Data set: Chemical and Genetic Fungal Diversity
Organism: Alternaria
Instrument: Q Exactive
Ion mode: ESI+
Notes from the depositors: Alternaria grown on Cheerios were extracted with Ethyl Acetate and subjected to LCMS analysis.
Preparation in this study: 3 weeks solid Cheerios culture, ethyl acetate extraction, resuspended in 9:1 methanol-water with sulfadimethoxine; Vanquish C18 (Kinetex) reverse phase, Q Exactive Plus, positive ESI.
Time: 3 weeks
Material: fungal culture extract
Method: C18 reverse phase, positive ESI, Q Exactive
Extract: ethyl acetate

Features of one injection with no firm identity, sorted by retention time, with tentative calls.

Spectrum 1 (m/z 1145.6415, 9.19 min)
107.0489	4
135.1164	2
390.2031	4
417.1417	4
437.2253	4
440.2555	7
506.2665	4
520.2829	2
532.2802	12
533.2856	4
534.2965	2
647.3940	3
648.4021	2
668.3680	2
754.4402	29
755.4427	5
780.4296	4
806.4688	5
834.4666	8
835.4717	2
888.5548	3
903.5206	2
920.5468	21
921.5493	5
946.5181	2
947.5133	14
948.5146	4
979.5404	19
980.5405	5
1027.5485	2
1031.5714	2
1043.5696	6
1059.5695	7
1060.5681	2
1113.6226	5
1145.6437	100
By mass alone: 135.1164 C10H15+, 107.0489 C7H7O+.

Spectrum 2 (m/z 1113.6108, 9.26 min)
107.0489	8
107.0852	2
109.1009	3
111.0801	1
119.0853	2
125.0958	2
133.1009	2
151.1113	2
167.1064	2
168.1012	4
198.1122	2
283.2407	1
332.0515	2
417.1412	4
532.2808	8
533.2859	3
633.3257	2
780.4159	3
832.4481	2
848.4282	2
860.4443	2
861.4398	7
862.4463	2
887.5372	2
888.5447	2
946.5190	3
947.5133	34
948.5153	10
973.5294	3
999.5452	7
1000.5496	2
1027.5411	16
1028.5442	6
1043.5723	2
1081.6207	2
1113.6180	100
By mass alone: 151.1113 C10H15O+, 125.0958 C8H13O+, 109.1009 C8H13+, 107.0852 C8H11+, 107.0489 C7H7O+.

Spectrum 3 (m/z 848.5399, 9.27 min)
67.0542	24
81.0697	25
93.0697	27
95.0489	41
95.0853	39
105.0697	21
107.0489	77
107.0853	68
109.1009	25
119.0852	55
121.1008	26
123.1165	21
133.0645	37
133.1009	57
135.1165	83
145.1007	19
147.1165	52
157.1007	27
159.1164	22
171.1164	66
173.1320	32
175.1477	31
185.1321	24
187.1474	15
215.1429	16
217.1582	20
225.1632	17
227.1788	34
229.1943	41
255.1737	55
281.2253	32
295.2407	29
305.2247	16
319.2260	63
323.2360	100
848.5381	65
By mass alone: 173.1320 C13H17+, 171.1164 C13H15+, 159.1164 C12H15+, 157.1007 C12H13+, 145.1007 C11H13+, 135.1165 C10H15+, 123.1165 C9H15+, 119.0852 C9H11+, 109.1009 C8H13+, 107.0853 C8H11+, 107.0489 C7H7O+, 105.0697 C8H9+, 95.0853 C7H11+, 95.0489 C6H7O+, 93.0697 C7H9+, 81.0697 C6H9+, 67.0542 C5H7+.

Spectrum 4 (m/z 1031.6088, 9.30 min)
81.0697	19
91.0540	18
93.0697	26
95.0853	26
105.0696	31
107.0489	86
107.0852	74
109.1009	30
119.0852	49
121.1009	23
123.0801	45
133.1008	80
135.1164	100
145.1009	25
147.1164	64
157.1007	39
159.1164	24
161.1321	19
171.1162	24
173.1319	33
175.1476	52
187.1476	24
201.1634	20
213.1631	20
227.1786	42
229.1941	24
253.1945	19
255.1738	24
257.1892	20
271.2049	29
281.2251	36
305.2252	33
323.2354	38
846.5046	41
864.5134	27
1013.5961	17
Precursor loses H2O to 1013.5961. By mass alone: 173.1319 C13H17+, 171.1162 C13H15+, 161.1321 C12H17+, 159.1164 C12H15+, 157.1007 C12H13+, 145.1009 C11H13+, 135.1164 C10H15+, 123.0801 C8H11O+, 119.0852 C9H11+, 109.1009 C8H13+, 107.0852 C8H11+, 107.0489 C7H7O+, 105.0696 C8H9+, 95.0853 C7H11+, 93.0697 C7H9+, 91.0540 C7H7+, 81.0697 C6H9+.

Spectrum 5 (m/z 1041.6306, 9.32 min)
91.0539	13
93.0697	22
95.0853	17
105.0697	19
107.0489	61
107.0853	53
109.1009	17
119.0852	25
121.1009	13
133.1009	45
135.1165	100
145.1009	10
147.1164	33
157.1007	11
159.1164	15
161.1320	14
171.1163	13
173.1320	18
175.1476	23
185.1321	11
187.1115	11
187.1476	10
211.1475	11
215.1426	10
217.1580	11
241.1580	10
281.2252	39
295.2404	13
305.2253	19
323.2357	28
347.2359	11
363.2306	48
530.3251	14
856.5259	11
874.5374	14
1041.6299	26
By mass alone: 173.1320 C13H17+, 171.1163 C13H15+, 161.1320 C12H17+, 159.1164 C12H15+, 157.1007 C12H13+, 145.1009 C11H13+, 135.1165 C10H15+, 119.0852 C9H11+, 109.1009 C8H13+, 107.0853 C8H11+, 107.0489 C7H7O+, 105.0697 C8H9+, 95.0853 C7H11+, 93.0697 C7H9+, 91.0539 C7H7+.

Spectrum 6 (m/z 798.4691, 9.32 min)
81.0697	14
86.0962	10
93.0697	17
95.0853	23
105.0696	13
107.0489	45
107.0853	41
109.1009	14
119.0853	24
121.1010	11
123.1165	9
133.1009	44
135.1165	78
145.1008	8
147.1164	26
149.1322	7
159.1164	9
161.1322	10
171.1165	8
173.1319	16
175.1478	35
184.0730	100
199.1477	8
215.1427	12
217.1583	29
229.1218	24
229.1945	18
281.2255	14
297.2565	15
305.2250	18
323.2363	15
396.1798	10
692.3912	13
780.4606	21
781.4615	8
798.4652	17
Precursor loses H2O to 780.4606. By mass alone: 173.1319 C13H17+, 171.1165 C13H15+, 161.1322 C12H17+, 159.1164 C12H15+, 149.1322 C11H17+, 145.1008 C11H13+, 135.1165 C10H15+, 123.1165 C9H15+, 119.0853 C9H11+, 109.1009 C8H13+, 107.0853 C8H11+, 107.0489 C7H7O+, 105.0696 C8H9+, 95.0853 C7H11+, 93.0697 C7H9+, 86.0962 C5H12N+, 81.0697 C6H9+.

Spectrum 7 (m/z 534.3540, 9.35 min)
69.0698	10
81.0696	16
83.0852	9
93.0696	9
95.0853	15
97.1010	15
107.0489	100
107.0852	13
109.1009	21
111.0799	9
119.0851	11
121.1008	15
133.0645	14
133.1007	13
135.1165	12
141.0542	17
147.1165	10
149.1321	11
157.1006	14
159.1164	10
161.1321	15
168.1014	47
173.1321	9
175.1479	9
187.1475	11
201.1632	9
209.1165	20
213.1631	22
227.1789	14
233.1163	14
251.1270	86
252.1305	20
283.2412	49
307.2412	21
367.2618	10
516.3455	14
Candidate ion formulas, none certain: C27H53NO7P+ (score 0.66, explains 92%); C34H48NO4+ (score 0.22, explains 95%). The first would be C27H52NO7P as [M+H]+. If C27H53NO7P+: fragment formulas: 367.2618 C25H35O2+, 283.2412 C21H31+, 251.1270 C14H19O4+, 233.1163 C14H17O3+, 227.1789 C17H23+, 213.1631 C16H21+, 209.1165 C12H17O3+, 201.1632 C15H21+, 187.1475 C14H19+, 175.1479 C13H19+, 173.1321 C13H17+, 168.1014 C9H14NO2+, 161.1321 C12H17+, 159.1164 C12H15+, 157.1006 C12H13+, 149.1321 C11H17+, 141.0542 C7H9O3+, 135.1165 C10H15+, 133.0645 C9H9O+, 119.0851 C9H11+, 111.0799 C7H11O+, 109.1009 C8H13+, 107.0852 C8H11+, 107.0489 C7H7O+, 97.1010 C7H13+, 95.0853 C7H11+, 93.0696 C7H9+, 83.0852 C6H11+, 81.0696 C6H9+, 69.0698 C5H9+.

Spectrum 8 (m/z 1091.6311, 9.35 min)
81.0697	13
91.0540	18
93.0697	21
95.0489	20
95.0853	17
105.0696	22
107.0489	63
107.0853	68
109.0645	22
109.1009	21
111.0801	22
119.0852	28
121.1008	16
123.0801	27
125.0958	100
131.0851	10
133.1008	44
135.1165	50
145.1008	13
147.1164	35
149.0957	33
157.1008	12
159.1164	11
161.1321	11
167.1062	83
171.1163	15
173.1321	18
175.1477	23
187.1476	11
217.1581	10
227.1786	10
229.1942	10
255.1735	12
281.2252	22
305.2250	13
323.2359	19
By mass alone: 173.1321 C13H17+, 171.1163 C13H15+, 161.1321 C12H17+, 159.1164 C12H15+, 157.1008 C12H13+, 149.0957 C10H13O+, 145.1008 C11H13+, 135.1165 C10H15+, 131.0851 C10H11+, 125.0958 C8H13O+, 123.0801 C8H11O+, 119.0852 C9H11+, 111.0801 C7H11O+, 109.1009 C8H13+, 109.0645 C7H9O+, 107.0853 C8H11+, 107.0489 C7H7O+, 105.0696 C8H9+, 95.0853 C7H11+, 95.0489 C6H7O+, 93.0697 C7H9+, 91.0540 C7H7+, 81.0697 C6H9+.

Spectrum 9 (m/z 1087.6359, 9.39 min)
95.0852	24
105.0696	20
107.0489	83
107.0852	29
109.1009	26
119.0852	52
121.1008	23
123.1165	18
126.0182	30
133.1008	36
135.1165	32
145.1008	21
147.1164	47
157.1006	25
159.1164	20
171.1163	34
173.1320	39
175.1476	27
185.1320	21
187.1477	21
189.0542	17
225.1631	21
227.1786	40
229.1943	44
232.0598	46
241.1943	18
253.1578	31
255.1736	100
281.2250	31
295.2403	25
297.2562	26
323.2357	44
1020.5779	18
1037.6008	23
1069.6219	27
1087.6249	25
By mass alone: 173.1320 C13H17+, 171.1163 C13H15+, 159.1164 C12H15+, 157.1006 C12H13+, 145.1008 C11H13+, 135.1165 C10H15+, 126.0182 C5H4NO3+, 123.1165 C9H15+, 119.0852 C9H11+, 109.1009 C8H13+, 107.0852 C8H11+, 107.0489 C7H7O+, 105.0696 C8H9+, 95.0852 C7H11+.

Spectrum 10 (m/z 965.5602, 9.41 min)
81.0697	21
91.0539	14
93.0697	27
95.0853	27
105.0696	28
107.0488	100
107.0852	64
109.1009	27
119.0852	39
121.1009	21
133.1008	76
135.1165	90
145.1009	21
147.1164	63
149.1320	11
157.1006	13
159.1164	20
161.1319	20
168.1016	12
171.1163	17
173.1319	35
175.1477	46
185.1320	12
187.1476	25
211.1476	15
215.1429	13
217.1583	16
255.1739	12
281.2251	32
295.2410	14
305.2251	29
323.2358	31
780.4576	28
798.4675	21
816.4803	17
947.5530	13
By mass alone: 173.1319 C13H17+, 171.1163 C13H15+, 168.1016 C9H14NO2+, 161.1319 C12H17+, 159.1164 C12H15+, 157.1006 C12H13+, 149.1320 C11H17+, 145.1009 C11H13+, 135.1165 C10H15+, 119.0852 C9H11+, 109.1009 C8H13+, 107.0852 C8H11+, 107.0488 C7H7O+, 105.0696 C8H9+, 95.0853 C7H11+, 93.0697 C7H9+, 91.0539 C7H7+, 81.0697 C6H9+.

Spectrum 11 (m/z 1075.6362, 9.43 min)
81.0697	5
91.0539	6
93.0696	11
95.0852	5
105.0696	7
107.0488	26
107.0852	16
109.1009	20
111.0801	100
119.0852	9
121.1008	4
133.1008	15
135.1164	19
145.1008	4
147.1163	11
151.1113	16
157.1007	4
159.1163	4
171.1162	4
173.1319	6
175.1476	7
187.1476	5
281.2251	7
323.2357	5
By mass alone: 173.1319 C13H17+, 151.1113 C10H15O+, 135.1164 C10H15+, 119.0852 C9H11+, 111.0801 C7H11O+, 109.1009 C8H13+, 107.0852 C8H11+, 107.0488 C7H7O+, 105.0696 C8H9+, 95.0852 C7H11+, 93.0696 C7H9+, 91.0539 C7H7+.

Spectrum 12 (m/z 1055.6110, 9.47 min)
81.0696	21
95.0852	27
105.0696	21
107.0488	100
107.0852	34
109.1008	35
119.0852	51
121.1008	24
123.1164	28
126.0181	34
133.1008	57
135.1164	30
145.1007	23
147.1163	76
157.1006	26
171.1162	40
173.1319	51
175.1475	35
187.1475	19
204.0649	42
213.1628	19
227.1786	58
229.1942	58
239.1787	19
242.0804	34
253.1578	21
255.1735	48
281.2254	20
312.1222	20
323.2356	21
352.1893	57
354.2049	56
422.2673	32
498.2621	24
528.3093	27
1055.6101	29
Likely formula C34H41NO4 ([2M+H]+, ion C68H83N2O8+). This ion alone may not settle the call.
Peak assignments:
  1055.6101 = precursor
  498.2621 = C32H36NO4+
  422.2673 = C27H36NO3+
  354.2049 = C22H28NO3+
  352.1893 = C22H26NO3+
  323.2356 = C23H31O+
  312.1222 = C18H18NO4+
  281.2254 = C21H29+
  255.1735 = C18H23O+
  253.1578 = C18H21O+
  242.0804 = C14H12NO3+
  239.1787 = C18H23+
  229.1942 = C17H25+
  227.1786 = C17H23+
  213.1628 = C16H21+
  204.0649 = C11H10NO3+
  187.1475 = C14H19+
  175.1475 = C13H19+
  173.1319 = C13H17+
  171.1162 = C13H15+
  157.1006 = C12H13+
  145.1007 = C11H13+
  135.1164 = C10H15+
  126.0181 = C5H4NO3+
  123.1164 = C9H15+
  119.0852 = C9H11+
  109.1008 = C8H13+
  107.0852 = C8H11+
  107.0488 = C7H7O+
  105.0696 = C8H9+
  95.0852 = C7H11+
  81.0696 = C6H9+

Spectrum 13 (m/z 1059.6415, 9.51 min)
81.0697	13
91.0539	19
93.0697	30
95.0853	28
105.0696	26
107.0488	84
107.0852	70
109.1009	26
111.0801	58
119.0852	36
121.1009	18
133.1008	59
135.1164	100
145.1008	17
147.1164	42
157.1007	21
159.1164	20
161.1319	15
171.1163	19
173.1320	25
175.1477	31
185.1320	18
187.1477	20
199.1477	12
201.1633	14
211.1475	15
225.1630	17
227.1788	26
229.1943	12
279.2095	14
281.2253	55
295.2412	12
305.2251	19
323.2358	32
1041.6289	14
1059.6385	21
Precursor loses H2O to 1041.6289. By mass alone: 173.1320 C13H17+, 171.1163 C13H15+, 161.1319 C12H17+, 159.1164 C12H15+, 157.1007 C12H13+, 145.1008 C11H13+, 135.1164 C10H15+, 119.0852 C9H11+, 111.0801 C7H11O+, 109.1009 C8H13+, 107.0852 C8H11+, 107.0488 C7H7O+, 105.0696 C8H9+, 95.0853 C7H11+, 93.0697 C7H9+, 91.0539 C7H7+, 81.0697 C6H9+.

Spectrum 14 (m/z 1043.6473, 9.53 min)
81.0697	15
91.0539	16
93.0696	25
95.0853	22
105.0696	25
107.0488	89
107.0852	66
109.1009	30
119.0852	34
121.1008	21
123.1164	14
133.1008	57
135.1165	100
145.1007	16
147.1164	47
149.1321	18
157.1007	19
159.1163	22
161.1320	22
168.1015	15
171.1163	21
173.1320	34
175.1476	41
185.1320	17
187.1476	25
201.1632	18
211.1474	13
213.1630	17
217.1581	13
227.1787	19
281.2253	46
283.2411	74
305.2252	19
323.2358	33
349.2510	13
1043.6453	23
By mass alone: 173.1320 C13H17+, 171.1163 C13H15+, 161.1320 C12H17+, 159.1163 C12H15+, 157.1007 C12H13+, 149.1321 C11H17+, 145.1007 C11H13+, 135.1165 C10H15+, 123.1164 C9H15+, 119.0852 C9H11+, 109.1009 C8H13+, 107.0852 C8H11+, 107.0488 C7H7O+, 105.0696 C8H9+, 95.0853 C7H11+, 93.0696 C7H9+, 91.0539 C7H7+, 81.0697 C6H9+.

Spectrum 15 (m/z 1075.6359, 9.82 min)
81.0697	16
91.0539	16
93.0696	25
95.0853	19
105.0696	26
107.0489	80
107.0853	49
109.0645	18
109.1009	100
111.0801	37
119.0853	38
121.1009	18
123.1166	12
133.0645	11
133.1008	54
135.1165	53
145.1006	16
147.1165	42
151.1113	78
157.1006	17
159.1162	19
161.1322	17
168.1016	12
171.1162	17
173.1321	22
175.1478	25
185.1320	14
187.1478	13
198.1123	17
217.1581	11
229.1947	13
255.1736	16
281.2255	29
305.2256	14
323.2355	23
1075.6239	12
By mass alone: 173.1321 C13H17+, 171.1162 C13H15+, 168.1016 C9H14NO2+, 161.1322 C12H17+, 159.1162 C12H15+, 157.1006 C12H13+, 151.1113 C10H15O+, 145.1006 C11H13+, 135.1165 C10H15+, 123.1166 C9H15+, 119.0853 C9H11+, 111.0801 C7H11O+, 109.1009 C8H13+, 109.0645 C7H9O+, 107.0853 C8H11+, 107.0489 C7H7O+, 105.0696 C8H9+, 95.0853 C7H11+, 93.0696 C7H9+, 91.0539 C7H7+, 81.0697 C6H9+.

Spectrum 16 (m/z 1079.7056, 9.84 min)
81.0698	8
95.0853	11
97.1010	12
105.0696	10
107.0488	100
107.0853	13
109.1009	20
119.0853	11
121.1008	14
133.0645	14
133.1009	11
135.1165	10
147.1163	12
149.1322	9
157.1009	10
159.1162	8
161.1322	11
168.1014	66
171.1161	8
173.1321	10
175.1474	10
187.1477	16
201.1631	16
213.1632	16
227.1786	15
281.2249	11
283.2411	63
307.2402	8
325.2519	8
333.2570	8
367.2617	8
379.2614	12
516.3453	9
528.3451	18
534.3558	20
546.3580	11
By mass alone: 173.1321 C13H17+, 171.1161 C13H15+, 161.1322 C12H17+, 159.1162 C12H15+, 157.1009 C12H13+, 149.1322 C11H17+, 135.1165 C10H15+, 119.0853 C9H11+, 109.1009 C8H13+, 107.0853 C8H11+, 107.0488 C7H7O+, 105.0696 C8H9+, 97.1010 C7H13+, 95.0853 C7H11+, 81.0698 C6H9+.
